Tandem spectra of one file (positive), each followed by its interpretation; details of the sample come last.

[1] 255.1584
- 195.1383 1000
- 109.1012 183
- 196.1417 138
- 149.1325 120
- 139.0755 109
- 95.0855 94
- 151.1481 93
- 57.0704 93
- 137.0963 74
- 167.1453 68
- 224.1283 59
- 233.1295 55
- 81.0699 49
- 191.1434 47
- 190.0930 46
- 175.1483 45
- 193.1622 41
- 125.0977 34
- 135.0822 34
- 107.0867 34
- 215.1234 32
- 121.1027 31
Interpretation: C14H23O4+; most likely C14H22O4 as [M+H]+. No structure assigned. (p = 0.88). Retention time: 258 s.

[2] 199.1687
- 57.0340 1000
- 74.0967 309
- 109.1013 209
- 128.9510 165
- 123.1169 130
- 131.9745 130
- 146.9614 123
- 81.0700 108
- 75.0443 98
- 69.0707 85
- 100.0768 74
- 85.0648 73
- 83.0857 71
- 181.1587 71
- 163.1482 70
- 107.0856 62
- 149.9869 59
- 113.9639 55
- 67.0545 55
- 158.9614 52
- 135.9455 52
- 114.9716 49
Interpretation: C12H23O2+; most likely C12H22O2 as [M+H]+. No structure assigned. (p = 0.88). Retention time: 268 s.

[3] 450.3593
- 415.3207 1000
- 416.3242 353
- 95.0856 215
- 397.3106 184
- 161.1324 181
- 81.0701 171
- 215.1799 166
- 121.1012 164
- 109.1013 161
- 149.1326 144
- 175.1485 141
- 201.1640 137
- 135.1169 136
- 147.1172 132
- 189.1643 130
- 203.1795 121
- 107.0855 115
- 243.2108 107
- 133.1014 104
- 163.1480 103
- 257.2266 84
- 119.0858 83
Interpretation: Fragment formulas: 415.3207 C27H43O3+, 397.3106 C27H41O2+, 215.1799 C16H23+, 161.1324 C12H17+, 95.0856 C7H11+, 81.0701 C6H9+. C27H48NO4+; most likely C27H44O4 as [M+NH4]+. No structure assigned. Class: Steroids and steroid derivatives. (p = 0.81). Retention time: 268 s.

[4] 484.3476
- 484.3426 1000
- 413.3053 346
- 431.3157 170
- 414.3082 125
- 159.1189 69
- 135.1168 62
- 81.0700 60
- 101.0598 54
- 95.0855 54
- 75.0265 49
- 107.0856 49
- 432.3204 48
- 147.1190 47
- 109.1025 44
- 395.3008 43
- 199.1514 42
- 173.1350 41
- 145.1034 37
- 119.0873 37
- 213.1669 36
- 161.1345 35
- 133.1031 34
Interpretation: Low-mass fragments fit 135.1168 C10H15+, 109.1025 C8H13+, 107.0856 C8H11+, 95.0855 C7H11+, 81.0700 C6H9+. Retention time: 268 s.

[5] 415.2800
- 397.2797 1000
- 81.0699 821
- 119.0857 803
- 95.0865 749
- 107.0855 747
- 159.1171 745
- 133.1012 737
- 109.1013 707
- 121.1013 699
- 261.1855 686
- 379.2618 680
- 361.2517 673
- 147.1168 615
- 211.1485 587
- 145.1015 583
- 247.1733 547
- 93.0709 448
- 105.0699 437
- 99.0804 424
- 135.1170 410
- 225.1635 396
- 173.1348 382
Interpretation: Best ion formula, uncertain: C24H40NaO4+. (p = 0.84). Retention time: 257 s.

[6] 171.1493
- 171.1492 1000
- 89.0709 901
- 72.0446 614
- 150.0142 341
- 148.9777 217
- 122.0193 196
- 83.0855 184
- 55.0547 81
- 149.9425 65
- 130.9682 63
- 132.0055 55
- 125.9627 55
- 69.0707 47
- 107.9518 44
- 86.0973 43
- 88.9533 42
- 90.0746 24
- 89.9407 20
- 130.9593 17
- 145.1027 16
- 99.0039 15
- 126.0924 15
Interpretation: Assigned ions: 89.0709 C3H9N2O+, 83.0855 C6H11+, 72.0446 C3H6NO+. Tentatively 3-Cyclohexyl-1,1-dimethylurea, CN(C)C(=O)NC1CCCCC1 (C9H18N2O, [M+H]+). (p = 0.62). Retention time: 266 s.
Possible structures for C9H18N2O [M+H]+ (probability): 0.62 3-Cyclohexyl-1,1-dimethylurea, CN(C)C(=O)NC1CCCCC1; 0.38 not listed

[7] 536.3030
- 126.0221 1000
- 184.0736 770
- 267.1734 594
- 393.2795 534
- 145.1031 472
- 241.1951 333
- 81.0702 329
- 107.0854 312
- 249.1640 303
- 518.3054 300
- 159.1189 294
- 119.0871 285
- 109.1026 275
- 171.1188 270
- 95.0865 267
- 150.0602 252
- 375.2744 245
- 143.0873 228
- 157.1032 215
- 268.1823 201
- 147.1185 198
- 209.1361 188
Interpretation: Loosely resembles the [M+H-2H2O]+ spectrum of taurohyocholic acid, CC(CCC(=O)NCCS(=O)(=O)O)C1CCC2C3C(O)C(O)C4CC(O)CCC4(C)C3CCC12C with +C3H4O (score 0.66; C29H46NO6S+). Low-mass fragments fit 109.1026 C8H13+, 107.0854 C8H11+, 95.0865 C7H11+, 81.0702 C6H9+. Retention time: 260 s.

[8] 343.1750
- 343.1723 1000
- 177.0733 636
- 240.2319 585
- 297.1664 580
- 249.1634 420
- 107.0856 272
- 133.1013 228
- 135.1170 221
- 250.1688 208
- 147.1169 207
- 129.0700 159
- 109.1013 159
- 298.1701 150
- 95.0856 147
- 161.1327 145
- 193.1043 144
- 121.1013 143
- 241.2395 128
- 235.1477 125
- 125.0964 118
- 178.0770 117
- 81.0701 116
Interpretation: Low-mass fragments fit 147.1169 C11H15+, 135.1170 C10H15+, 133.1013 C10H13+, 129.0700 C10H9+, 107.0856 C8H11+. Retention time: 262 s.

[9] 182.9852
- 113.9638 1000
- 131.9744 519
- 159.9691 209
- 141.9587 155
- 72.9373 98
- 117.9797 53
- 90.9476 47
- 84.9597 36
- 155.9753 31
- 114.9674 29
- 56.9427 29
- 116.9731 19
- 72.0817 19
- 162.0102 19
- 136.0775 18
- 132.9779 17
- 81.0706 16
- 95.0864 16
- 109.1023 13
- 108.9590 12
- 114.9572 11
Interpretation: Reads as inorganic or metal-containing ion. (p = 0.80). Retention time: 268 s.

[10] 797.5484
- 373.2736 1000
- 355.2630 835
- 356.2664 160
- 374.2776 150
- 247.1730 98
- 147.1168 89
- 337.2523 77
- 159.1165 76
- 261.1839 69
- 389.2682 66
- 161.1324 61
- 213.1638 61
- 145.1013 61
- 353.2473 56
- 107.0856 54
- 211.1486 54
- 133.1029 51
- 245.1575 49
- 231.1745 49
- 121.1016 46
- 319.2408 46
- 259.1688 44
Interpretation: Low-mass fragments fit 161.1324 C12H17+, 147.1168 C11H15+, 145.1013 C11H13+, 107.0856 C8H11+. Retention time: 264 s.

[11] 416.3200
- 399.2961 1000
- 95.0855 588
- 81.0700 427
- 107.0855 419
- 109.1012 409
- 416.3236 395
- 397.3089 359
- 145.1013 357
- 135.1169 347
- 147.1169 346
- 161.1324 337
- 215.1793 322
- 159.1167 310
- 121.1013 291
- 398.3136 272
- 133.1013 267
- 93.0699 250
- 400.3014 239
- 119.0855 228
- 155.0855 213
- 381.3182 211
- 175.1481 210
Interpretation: Formula candidates: C23H46NO3S+ (87% of fragment height). Precursor loses NH3 to 399.2961. Low-mass fragments fit 145.1013 C11H13+, 109.1012 C8H13+, 107.0855 C8H11+, 95.0855 C7H11+, 81.0700 C6H9+. Retention time: 269 s.

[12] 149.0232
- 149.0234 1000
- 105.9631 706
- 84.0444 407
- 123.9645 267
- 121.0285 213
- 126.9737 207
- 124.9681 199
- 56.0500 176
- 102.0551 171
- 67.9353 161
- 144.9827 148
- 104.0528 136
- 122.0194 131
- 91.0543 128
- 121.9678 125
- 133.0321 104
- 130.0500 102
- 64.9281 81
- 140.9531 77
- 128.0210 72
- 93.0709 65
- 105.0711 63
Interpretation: Best ion formula, uncertain: C8H5O3+. Possibly formed in the source. Much of the strong signal is not assigned to this ion. Retention time: 270 s.

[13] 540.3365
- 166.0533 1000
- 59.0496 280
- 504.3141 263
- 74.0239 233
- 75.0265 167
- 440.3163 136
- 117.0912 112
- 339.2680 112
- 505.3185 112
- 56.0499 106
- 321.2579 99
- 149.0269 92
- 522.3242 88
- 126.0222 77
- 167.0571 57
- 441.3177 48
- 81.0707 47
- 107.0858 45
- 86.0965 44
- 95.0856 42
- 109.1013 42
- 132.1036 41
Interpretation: Fragments: 504.3141 C29H46NO4S+, 166.0533 C5H12NO3S+, 59.0496 C3H7O+. Best ion formula, uncertain: C29H50NO6S+. (p = 0.54). Retention time: 257 s.

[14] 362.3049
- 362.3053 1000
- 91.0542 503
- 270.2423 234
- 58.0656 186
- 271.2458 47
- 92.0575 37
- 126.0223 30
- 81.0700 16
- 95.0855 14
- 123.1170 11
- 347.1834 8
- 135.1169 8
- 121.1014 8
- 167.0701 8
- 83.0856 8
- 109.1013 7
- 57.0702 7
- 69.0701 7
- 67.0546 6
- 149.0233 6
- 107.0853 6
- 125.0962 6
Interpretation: [M]+ of C23H40NO2; probably C[N+](C)(CCCCCCCCCCCCCC(=O)O)Cc1ccccc1 or a near isomer. Class: Benzene and substituted derivatives. (p = 0.76). Retention time: 265 s.
Possible structures for C23H40NO2 [M]+ (probability): 0.76 C[N+](C)(CCCCCCCCCCCCCC(=O)O)Cc1ccccc1; 0.24 not listed

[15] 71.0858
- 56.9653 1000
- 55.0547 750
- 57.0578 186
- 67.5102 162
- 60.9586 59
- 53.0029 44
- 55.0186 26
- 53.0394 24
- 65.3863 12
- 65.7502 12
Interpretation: Ion formula C5H11+; adduct and structure open. Much of the strong signal is not assigned to this ion. Retention time: 269 s.

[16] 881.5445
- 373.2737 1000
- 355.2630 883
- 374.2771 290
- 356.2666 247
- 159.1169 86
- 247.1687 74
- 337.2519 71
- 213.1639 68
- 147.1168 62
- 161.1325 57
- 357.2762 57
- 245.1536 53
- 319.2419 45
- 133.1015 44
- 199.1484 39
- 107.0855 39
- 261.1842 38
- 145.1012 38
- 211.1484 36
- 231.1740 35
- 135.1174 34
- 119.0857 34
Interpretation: Best ion formula, uncertain: C49H78NaO12+. Another ion of the same compound would help confirm this. (p = 0.54). Retention time: 264 s.

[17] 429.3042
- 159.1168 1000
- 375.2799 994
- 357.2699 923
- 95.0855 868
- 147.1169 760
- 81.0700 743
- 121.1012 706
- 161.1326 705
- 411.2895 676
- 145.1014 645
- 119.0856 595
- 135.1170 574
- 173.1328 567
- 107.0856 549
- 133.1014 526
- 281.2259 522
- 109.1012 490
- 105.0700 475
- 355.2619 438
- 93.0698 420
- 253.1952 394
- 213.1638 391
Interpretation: Best ion formula, uncertain: C21H41N4O5+. The call may need more than this one scan. (p = 0.67). Retention time: 260 s.

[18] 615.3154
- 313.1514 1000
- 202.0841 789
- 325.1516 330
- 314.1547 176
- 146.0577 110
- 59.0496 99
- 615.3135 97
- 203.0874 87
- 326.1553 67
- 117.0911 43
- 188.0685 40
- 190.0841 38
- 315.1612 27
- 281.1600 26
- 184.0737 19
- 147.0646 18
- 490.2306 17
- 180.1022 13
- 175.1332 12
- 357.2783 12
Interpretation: Likely Urobilinogen, CCC1=C(C)C(Cc2[nH]c(Cc3[nH]c(CC4NC(=O)C(C)=C4CC)c(C)c3CCC(=O)O)c(CCC(=O)O)c2C)NC1=O (C33H44N4O6, [M+Na]+). Class: Tetrapyrroles and derivatives. (p = 0.73). Retention time: 272 s.
Possible structures for C33H44N4O6 [M+Na]+ (probability): 0.73 Urobilinogen, CCC1=C(C)C(Cc2[nH]c(Cc3[nH]c(CC4NC(=O)C(C)=C4CC)c(C)c3CCC(=O)O)c(CCC(=O)O)c2C)NC1=O; 0.08 CCC1=C(C)C(Cc2[nH]c(Cc3[nH]c(CC4NC(=O)C(CC)=C4C)c(C)c3CCC(=O)O)c(CCC(=O)O)c2C)NC1=O; 0.19 not listed

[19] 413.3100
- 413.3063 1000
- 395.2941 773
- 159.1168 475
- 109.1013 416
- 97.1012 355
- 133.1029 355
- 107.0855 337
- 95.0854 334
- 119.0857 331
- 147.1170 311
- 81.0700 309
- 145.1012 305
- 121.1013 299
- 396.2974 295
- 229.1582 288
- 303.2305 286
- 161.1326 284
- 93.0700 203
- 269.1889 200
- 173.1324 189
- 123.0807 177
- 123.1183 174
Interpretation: Low-mass fragments fit 159.1168 C12H15+, 109.1013 C8H13+, 107.0855 C8H11+, 97.1012 C7H13+, 95.0854 C7H11+. Retention time: 262 s.

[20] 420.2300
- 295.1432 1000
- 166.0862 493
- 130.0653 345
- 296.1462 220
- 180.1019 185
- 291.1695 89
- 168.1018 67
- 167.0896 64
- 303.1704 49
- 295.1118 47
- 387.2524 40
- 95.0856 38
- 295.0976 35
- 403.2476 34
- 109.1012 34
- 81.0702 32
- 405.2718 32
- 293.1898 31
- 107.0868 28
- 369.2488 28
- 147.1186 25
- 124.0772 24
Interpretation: Main product ions: 295.1432 C18H19N2O2+, 166.0862 C9H12NO2+. C25H30N3O3+; most likely C25H29N3O3 as [M+H]+. No structure assigned. (p = 0.80). Retention time: 259 s.

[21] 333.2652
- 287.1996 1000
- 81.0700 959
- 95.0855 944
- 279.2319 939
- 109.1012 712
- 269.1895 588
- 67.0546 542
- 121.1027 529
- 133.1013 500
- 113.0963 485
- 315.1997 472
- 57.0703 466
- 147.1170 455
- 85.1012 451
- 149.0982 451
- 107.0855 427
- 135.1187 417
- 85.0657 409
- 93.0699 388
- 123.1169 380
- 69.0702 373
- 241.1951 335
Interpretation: Best ion formula, uncertain: C18H37O5+. A better scan would help confirm this. (p = 0.74). Retention time: 272 s.

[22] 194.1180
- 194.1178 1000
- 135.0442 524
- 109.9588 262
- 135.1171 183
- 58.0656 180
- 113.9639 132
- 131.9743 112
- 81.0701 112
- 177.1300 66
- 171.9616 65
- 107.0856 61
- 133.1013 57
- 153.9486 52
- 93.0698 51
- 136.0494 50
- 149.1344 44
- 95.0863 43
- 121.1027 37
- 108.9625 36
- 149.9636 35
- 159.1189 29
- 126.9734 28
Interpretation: C11H16NO2+; most likely C11H15NO2 as [M+H]+. No structure assigned. A better scan would help confirm this. (p = 0.76). Retention time: 274 s.

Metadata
Sample origin: Mus musculus
Mass spectrometer: Q Exactive
Sample metadata: time: age 13.5 weeks; method: RPLC positive mode Q Exactive; material: feces; health: healthy; medium: high-fat diet; treatment: air (control); genotype: Ldlr knockout
Data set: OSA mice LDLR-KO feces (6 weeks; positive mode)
